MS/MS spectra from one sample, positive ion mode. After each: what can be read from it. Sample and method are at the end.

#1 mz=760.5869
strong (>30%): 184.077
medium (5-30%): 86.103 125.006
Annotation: Likely formula C42H82NO8P ([M+H]+, ion C42H83NO8P+). This scan alone may not settle the call. Elutes at 507 s.
Peak formulas, by exact mass: 184.077 C12H10NO+

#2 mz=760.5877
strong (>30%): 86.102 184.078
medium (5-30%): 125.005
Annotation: Likely formula C42H82NO8P ([M+H]+, ion C42H83NO8P+). Class: Glycerophospholipids. This scan alone may not settle the call. Elutes at 509 s.
Peak formulas, by exact mass: 184.078 C12H10NO+

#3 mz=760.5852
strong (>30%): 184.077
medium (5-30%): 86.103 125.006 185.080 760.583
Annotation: Likely formula C42H82NO8P ([M+H]+, ion C42H83NO8P+). Class: Glycerophospholipids. This scan alone may not settle the call. Elutes at 506 s.
Peak formulas, by exact mass: 184.077 C12H10NO+; 760.583 C42H83NO8P+ (precursor)

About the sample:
Sample origin: Mus musculus
Instrument: impact
Study design: Mouse ears were infected intradermally with Leishmania major or left uninfected, and tissue from the lesion center and the surrounding edge was collected 8 weeks later. The study asks how infection changes host tissue metabolite profiles, mainly glycerophosphocholines.
Treatment: uninfected control
Material: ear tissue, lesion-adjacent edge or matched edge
Time: 8 weeks post-infection
Extract: organic (dichloromethane:methanol 3:1)
Dataset: Leishmania major ear infection Apr 2017
Keywords: cutaneous leishmaniasis, ear
MassIVE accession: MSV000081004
